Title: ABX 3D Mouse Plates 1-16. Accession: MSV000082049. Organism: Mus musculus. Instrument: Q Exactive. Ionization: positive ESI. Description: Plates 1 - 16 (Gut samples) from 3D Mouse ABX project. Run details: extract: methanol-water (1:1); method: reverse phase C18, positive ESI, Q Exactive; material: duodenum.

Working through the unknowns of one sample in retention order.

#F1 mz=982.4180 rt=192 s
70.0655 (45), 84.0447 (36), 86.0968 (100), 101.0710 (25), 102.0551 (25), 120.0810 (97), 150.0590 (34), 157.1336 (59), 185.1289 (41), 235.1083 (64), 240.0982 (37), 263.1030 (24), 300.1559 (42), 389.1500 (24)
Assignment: Likely formula C42H63N9O16S ([M+H]+, ion C42H64N9O16S+). (p = 0.77)

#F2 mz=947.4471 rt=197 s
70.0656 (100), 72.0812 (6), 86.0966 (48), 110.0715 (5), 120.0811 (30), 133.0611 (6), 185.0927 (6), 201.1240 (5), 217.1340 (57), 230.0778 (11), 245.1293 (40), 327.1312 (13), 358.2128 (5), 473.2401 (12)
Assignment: Likely formula C42H62N10O15 ([M+H]+, ion C42H63N10O15+). (p = 0.74)

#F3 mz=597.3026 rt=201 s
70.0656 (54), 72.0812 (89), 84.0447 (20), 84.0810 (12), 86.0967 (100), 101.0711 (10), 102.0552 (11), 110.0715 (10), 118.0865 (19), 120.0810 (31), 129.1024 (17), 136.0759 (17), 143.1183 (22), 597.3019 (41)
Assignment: Fragments with one fitting formula: 143.1183 C7H15N2O+, 120.0810 C8H10N+, 86.0967 C5H12N+, 72.0812 C4H10N+, 70.0656 C4H8N+. Possible markers: 120.0810 (phenylalanine immonium), 86.0967 (leucine or isoleucine immonium), 70.0656 (proline immonium). Tentative formulas, best first: C29H45N2O11+, score 0.33.

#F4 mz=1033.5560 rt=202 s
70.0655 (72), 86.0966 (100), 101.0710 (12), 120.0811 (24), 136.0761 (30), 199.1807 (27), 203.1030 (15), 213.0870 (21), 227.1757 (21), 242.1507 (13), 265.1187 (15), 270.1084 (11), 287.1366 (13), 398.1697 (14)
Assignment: Fragments with one fitting formula: 136.0761 C8H10NO+, 120.0811 C8H10N+, 101.0710 C4H9N2O+, 86.0966 C5H12N+, 70.0655 C4H8N+. Possible markers: 136.0761 (tyrosine immonium), 120.0811 (phenylalanine immonium), 86.0966 (leucine or isoleucine immonium).

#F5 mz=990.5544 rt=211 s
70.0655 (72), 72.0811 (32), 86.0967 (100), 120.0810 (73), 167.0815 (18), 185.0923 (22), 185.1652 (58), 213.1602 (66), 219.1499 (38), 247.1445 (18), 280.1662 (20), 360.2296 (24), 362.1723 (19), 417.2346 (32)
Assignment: Likely formula C47H75N9O14 ([M+H]+, ion C47H76N9O14+). (p = 0.88)

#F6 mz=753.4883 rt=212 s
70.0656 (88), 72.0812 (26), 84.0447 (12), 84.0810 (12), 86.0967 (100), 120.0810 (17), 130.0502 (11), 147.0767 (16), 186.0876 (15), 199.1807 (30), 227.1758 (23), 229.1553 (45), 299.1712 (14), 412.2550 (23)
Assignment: Likely formula C36H64N8O9 ([M+H]+, ion C36H65N8O9+). (p = 0.86)

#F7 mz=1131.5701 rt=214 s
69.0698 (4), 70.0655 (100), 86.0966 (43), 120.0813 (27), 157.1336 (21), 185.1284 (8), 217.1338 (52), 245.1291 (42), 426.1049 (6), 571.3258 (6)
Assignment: Fragments with one fitting formula: 157.1336 C8H17N2O+, 120.0813 C8H10N+, 86.0966 C5H12N+, 70.0655 C4H8N+. Possible markers: 120.0813 (phenylalanine immonium), 86.0966 (leucine or isoleucine immonium), 70.0655 (proline immonium).

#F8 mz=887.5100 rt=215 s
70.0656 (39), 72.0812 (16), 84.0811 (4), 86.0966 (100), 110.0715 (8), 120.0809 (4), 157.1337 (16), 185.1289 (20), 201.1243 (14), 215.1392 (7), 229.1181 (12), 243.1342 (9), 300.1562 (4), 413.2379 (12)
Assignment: Fragments with one fitting formula: 157.1337 C8H17N2O+, 110.0715 C5H8N3+, 86.0966 C5H12N+, 72.0812 C4H10N+, 70.0656 C4H8N+. Possible markers: 86.0966 (leucine or isoleucine immonium), 70.0656 (proline immonium).

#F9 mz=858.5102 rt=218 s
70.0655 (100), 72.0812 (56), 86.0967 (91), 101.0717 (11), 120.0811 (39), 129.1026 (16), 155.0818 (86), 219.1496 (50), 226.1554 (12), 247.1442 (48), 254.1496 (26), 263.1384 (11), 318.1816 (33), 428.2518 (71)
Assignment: Fragments with one fitting formula: 155.0818 C7H11N2O2+, 120.0811 C8H10N+, 86.0967 C5H12N+, 72.0812 C4H10N+, 70.0655 C4H8N+. Possible markers: 120.0811 (phenylalanine immonium), 86.0967 (leucine or isoleucine immonium), 70.0655 (proline immonium).

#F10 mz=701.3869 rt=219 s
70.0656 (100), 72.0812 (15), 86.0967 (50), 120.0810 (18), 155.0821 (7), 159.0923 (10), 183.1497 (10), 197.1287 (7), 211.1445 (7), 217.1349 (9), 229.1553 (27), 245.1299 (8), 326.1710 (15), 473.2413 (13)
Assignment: Ion formula probably C35H53N6O9+. (p = 0.66)

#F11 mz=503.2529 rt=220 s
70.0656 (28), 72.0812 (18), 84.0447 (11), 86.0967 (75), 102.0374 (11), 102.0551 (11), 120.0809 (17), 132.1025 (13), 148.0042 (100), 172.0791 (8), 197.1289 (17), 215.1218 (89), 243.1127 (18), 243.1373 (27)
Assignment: Fragments with one fitting formula: 132.1025 C6H14NO2+, 120.0809 C8H10N+, 86.0967 C5H12N+, 72.0812 C4H10N+, 70.0656 C4H8N+. Possible markers: 120.0809 (phenylalanine immonium), 86.0967 (leucine or isoleucine immonium), 70.0656 (proline immonium).

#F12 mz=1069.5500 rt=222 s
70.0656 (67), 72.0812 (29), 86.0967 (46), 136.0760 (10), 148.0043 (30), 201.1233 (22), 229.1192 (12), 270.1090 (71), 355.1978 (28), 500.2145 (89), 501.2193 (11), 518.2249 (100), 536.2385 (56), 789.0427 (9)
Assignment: Ion formula probably C52H90KN2O14S2+. Another ion of the same compound would help confirm this. (p = 0.71)

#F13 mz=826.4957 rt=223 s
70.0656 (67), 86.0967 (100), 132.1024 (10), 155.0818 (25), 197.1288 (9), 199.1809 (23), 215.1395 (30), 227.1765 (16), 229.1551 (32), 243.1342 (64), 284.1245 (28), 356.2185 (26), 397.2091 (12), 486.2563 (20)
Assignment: Fragments with one fitting formula: 155.0818 C7H11N2O2+, 132.1024 C6H14NO2+, 86.0967 C5H12N+, 70.0656 C4H8N+. Possible markers: 86.0967 (leucine or isoleucine immonium), 70.0656 (proline immonium).

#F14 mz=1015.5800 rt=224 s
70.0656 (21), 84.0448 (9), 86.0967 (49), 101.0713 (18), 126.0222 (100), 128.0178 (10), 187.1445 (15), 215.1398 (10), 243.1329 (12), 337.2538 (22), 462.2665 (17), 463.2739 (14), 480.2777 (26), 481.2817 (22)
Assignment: Fragments with one fitting formula: 101.0713 C4H9N2O+, 86.0967 C5H12N+, 84.0448 C4H6NO+, 70.0656 C4H8N+. Possible markers: 86.0967 (leucine or isoleucine immonium), 70.0656 (proline immonium).

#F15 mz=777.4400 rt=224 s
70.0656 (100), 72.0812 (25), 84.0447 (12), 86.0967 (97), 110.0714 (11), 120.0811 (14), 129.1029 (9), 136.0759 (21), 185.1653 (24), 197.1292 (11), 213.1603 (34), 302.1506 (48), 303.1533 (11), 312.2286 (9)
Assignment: Fragments with one fitting formula: 136.0759 C8H10NO+, 120.0811 C8H10N+, 86.0967 C5H12N+, 72.0812 C4H10N+, 70.0656 C4H8N+. Possible markers: 136.0759 (tyrosine immonium), 86.0967 (leucine or isoleucine immonium), 70.0656 (proline immonium).

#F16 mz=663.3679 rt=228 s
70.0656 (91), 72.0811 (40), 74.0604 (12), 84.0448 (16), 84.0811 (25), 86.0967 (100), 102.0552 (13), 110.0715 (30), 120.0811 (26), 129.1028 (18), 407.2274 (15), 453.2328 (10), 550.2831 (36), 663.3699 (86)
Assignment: Likely formula C30H52N6O9 ([M+Na]+, ion C30H52N6NaO9+). Another ion of the same compound would help confirm this. (p = 0.73)

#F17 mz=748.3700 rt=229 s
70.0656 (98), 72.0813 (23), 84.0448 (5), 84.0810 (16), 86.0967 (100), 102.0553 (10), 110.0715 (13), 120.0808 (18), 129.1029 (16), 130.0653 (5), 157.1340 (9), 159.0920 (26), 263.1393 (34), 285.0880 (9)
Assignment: Fragments with one fitting formula: 159.0920 C10H11N2+, 120.0808 C8H10N+, 86.0967 C5H12N+, 72.0813 C4H10N+, 70.0656 C4H8N+. Possible markers: 159.0920 (tryptophan immonium), 120.0808 (phenylalanine immonium), 86.0967 (leucine or isoleucine immonium).

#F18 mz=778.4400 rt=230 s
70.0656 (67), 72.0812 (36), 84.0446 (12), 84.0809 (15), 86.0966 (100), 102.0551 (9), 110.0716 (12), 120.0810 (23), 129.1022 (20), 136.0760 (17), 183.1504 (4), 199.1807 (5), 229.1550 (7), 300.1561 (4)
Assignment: Fragments with one fitting formula: 136.0760 C8H10NO+, 120.0810 C8H10N+, 86.0966 C5H12N+, 72.0812 C4H10N+, 70.0656 C4H8N+. Possible markers: 136.0760 (tyrosine immonium), 120.0810 (phenylalanine immonium), 86.0966 (leucine or isoleucine immonium).

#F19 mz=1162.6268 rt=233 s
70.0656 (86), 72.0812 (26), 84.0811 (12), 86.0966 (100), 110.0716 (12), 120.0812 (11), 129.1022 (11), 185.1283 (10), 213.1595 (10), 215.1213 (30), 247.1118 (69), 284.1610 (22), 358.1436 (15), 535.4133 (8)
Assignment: Fragments with one fitting formula: 110.0716 C5H8N3+, 86.0966 C5H12N+, 84.0811 C5H10N+, 72.0812 C4H10N+, 70.0656 C4H8N+. Possible markers: 86.0966 (leucine or isoleucine immonium), 70.0656 (proline immonium).

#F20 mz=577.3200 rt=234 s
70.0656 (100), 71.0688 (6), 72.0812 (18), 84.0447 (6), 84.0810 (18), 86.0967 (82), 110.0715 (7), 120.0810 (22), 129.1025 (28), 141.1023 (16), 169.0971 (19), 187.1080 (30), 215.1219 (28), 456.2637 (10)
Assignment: Fragments with one fitting formula: 120.0810 C8H10N+, 86.0967 C5H12N+, 84.0810 C5H10N+, 72.0812 C4H10N+, 70.0656 C4H8N+. Possible markers: 120.0810 (phenylalanine immonium), 86.0967 (leucine or isoleucine immonium), 84.0810 (lysine or pipecolate immonium).

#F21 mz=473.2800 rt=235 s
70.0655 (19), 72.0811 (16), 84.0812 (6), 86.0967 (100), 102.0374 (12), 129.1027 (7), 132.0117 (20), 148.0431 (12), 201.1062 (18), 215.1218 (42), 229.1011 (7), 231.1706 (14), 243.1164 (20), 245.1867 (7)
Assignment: Fragments with one fitting formula: 86.0967 C5H12N+, 84.0812 C5H10N+, 72.0811 C4H10N+, 70.0655 C4H8N+. Possible markers: 86.0967 (leucine or isoleucine immonium), 70.0655 (proline immonium). Tentative formulas, best first: C22H41N4O5S+, score 0.21.

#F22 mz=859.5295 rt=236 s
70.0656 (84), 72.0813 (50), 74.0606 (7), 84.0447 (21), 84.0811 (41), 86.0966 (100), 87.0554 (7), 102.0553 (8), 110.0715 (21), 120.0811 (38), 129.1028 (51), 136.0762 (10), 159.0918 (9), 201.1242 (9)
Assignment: Fragments with one fitting formula: 120.0811 C8H10N+, 86.0966 C5H12N+, 84.0811 C5H10N+, 72.0813 C4H10N+, 70.0656 C4H8N+. Possible markers: 120.0811 (phenylalanine immonium), 86.0966 (leucine or isoleucine immonium), 84.0811 (lysine or pipecolate immonium).

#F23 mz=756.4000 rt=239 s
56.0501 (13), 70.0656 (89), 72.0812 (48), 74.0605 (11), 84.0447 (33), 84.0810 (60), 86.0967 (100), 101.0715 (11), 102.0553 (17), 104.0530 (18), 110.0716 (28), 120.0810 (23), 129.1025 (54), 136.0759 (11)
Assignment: Fragments with one fitting formula: 86.0967 C5H12N+, 84.0810 C5H10N+, 84.0447 C4H6NO+, 72.0812 C4H10N+, 70.0656 C4H8N+. Possible markers: 86.0967 (leucine or isoleucine immonium), 84.0810 (lysine or pipecolate immonium), 84.0447 (glutamate or glutamine fragment).

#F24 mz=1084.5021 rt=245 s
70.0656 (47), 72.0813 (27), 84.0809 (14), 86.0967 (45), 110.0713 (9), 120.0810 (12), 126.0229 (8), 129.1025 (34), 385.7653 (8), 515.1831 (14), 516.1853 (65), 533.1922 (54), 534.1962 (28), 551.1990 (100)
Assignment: Fragments with one fitting formula: 120.0810 C8H10N+, 86.0967 C5H12N+, 84.0809 C5H10N+, 72.0813 C4H10N+, 70.0656 C4H8N+. Possible markers: 86.0967 (leucine or isoleucine immonium), 70.0656 (proline immonium).

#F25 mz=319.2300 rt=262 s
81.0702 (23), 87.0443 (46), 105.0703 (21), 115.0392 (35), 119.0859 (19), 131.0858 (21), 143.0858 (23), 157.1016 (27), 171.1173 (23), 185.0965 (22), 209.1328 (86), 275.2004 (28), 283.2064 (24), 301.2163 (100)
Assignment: Fragments with one fitting formula: 119.0859 C9H11+, 115.0392 C5H7O3+, 105.0703 C8H9+, 87.0443 C4H7O2+, 81.0702 C6H9+.

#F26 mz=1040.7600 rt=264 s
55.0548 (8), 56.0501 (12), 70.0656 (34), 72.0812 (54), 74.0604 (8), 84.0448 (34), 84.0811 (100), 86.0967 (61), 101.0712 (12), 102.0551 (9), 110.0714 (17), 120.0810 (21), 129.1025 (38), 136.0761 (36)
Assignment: Fragments with one fitting formula: 136.0761 C8H10NO+, 86.0967 C5H12N+, 84.0811 C5H10N+, 72.0812 C4H10N+, 70.0656 C4H8N+. Possible markers: 136.0761 (tyrosine immonium), 86.0967 (leucine or isoleucine immonium), 84.0811 (lysine or pipecolate immonium).

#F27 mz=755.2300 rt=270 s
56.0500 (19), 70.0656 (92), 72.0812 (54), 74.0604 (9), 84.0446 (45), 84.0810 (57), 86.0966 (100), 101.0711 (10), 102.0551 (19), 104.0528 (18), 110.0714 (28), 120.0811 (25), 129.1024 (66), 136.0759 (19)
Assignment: Fragments with one fitting formula: 86.0966 C5H12N+, 84.0810 C5H10N+, 84.0446 C4H6NO+, 72.0812 C4H10N+, 70.0656 C4H8N+. Possible markers: 86.0966 (leucine or isoleucine immonium), 84.0810 (lysine or pipecolate immonium), 84.0446 (glutamate or glutamine fragment).

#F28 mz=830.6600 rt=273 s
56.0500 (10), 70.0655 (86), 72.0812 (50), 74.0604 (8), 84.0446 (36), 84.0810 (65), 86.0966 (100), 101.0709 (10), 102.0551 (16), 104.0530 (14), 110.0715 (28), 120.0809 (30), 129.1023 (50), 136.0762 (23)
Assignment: Fragments with one fitting formula: 86.0966 C5H12N+, 84.0810 C5H10N+, 84.0446 C4H6NO+, 72.0812 C4H10N+, 70.0655 C4H8N+. Possible markers: 86.0966 (leucine or isoleucine immonium), 84.0810 (lysine or pipecolate immonium), 84.0446 (glutamate or glutamine fragment).

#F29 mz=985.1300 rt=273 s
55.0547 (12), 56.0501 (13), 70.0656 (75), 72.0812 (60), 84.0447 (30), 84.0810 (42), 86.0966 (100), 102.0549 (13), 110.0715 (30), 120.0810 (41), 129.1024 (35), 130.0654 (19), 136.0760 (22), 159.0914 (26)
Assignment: Fragments with one fitting formula: 120.0810 C8H10N+, 86.0966 C5H12N+, 84.0810 C5H10N+, 72.0812 C4H10N+, 70.0656 C4H8N+. Possible markers: 120.0810 (phenylalanine immonium), 86.0966 (leucine or isoleucine immonium), 84.0810 (lysine or pipecolate immonium).
